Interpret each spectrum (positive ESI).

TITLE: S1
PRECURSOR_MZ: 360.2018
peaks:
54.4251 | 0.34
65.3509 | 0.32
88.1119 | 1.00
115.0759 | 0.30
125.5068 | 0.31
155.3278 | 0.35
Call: Ion formula probably C17H30NO7+. This scan alone may not settle the call. Some main peaks are unassigned, so the spectrum may be mixed. The spectrum may be mixed. It comes off at 1796 s. CE 30.

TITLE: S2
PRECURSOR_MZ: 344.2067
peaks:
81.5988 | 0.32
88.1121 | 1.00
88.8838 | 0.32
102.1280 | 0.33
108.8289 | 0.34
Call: Ion formula probably C17H30NO6+. It comes off at 1796 s. CE 30.
Peaks:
88.1121 C5H14N+
102.1280 C6H16N+

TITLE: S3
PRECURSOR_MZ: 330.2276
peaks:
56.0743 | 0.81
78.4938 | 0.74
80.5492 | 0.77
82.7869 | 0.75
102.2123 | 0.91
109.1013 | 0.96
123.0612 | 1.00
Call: Ion formula probably C17H32NO5+. This scan alone may not settle the call. Some main peaks are unassigned, so the spectrum may be mixed. The spectrum may be mixed. It comes off at 1796 s. CE 30.

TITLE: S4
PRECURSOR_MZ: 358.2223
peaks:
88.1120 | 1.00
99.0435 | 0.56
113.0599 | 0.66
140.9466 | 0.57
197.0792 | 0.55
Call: Ion formula probably C18H32NO6+. Another ion of the same compound would help confirm this. The spectrum may be mixed. It comes off at 1796 s. CE 30.
Peaks:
88.1120 C5H14N+
99.0435 C5H7O2+
113.0599 C6H9O2+

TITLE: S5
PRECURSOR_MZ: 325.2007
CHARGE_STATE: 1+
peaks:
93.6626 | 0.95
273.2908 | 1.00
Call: Composition C18H29O5+; not identified further. This scan alone may not settle the call. Some main peaks are unassigned, so the spectrum may be mixed. It comes off at 1796 s. CE 30.

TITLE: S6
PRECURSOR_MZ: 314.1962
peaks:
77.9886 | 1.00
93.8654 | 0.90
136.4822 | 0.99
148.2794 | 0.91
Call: Ion formula probably C16H28NO5+. Another ion of the same compound would help confirm this. Some main peaks are unassigned, so the spectrum may be mixed. It comes off at 1796 s. CE 30.

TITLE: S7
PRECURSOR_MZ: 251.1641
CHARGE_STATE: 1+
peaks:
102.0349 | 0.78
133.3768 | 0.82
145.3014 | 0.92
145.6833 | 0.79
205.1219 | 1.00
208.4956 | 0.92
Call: Ion formula probably C15H23O3+. This scan alone may not settle the call. Some main peaks are unassigned, so the spectrum may be mixed. The spectrum may be mixed. It comes off at 1796 s. CE 30.

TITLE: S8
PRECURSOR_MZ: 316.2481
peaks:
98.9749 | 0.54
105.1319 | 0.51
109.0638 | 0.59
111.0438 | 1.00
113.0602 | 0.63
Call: Ion formula probably C17H34NO4+. The spectrum may be mixed. It comes off at 1796 s. CE 30.
Peaks:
109.0638 C7H9O+
111.0438 C6H7O2+
113.0602 C6H9O2+

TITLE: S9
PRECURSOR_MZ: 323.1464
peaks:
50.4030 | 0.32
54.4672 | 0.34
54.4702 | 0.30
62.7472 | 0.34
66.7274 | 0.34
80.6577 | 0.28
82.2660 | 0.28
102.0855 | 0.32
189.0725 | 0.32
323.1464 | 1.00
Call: Composition C15H24NaO6+; not identified further. Another ion of the same compound would help confirm this. Some main peaks are unassigned, so the spectrum may be mixed. The spectrum may be mixed. It comes off at 1796 s. CE 30.

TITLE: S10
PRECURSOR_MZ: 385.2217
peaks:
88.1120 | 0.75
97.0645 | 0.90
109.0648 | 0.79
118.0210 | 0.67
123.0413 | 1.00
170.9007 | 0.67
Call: Ion formula probably C20H33O7+. Another ion of the same compound would help confirm this. Some main peaks are unassigned, so the spectrum may be mixed. The spectrum may be mixed. It comes off at 1796 s. CE 30.

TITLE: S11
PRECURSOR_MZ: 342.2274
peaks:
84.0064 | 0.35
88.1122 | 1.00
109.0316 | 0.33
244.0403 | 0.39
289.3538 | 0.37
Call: Ion formula probably C18H32NO5+. Another ion of the same compound would help confirm this. The spectrum may be mixed. It comes off at 1797 s. CE 30.

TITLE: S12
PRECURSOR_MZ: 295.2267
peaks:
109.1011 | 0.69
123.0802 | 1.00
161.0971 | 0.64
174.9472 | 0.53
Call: Ion formula probably C18H31O3+. The spectrum may be mixed. It comes off at 1797 s. CE 30.
Peaks:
109.1011 C8H13+ loss of C10H18O3
123.0802 C8H11O+ loss of C10H20O2
Structure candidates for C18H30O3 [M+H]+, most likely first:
CCCCC(C)CC1(CC)C=C(CC)C(=CC(=O)OC)O1: 0.26
something else: 0.74

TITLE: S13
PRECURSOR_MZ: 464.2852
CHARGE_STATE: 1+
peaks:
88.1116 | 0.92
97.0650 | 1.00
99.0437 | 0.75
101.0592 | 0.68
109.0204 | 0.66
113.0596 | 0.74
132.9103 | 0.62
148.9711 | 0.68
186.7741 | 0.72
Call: Ion formula probably C22H42NO9+. Another ion of the same compound would help confirm this. It comes off at 1797 s. CE 30.
Peaks:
88.1116 C5H14N+
97.0650 C6H9O+
99.0437 C5H7O2+
101.0592 C5H9O2+
113.0596 C6H9O2+
148.9711 C3HO7+

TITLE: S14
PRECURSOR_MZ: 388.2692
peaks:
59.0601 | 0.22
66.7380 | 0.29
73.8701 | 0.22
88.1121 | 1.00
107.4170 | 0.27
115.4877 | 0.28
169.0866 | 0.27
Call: Composition C20H38NO6+; not identified further. This scan alone may not settle the call. Some main peaks are unassigned, so the spectrum may be mixed. The spectrum may be mixed. It comes off at 1797 s. CE 30.

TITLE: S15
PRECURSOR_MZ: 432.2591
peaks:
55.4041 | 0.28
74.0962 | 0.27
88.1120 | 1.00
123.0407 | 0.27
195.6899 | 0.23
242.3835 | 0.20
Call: Ion formula probably C21H38NO8+. This scan alone may not settle the call. The spectrum may be mixed. It comes off at 1797 s. CE 30.
Peaks:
74.0962 C4H12N+
88.1120 C5H14N+

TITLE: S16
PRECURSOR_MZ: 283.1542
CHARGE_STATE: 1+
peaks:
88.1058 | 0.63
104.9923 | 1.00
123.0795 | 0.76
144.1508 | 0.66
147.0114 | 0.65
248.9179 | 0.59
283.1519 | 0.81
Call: Composition C15H23O5+; not identified further. May be an in-source fragment. Some main peaks are unassigned, so the spectrum may be mixed. The spectrum may be mixed. It comes off at 1797 s. CE 30.

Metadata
Organism: Caenorhabditis elegans
Mass spectrometer: Thermo Orbitrap ID-X Tribrid
Sample: medium: NGM plates with OP50, 51 mM NaCl; genotype: osm-8(dr170) ptr-23(dr180) double mutant; method: positive mode lipidomics, C18; material: whole worms (day 1 adults); time: day 1 adult; sample source: C.Elegans tissue
Data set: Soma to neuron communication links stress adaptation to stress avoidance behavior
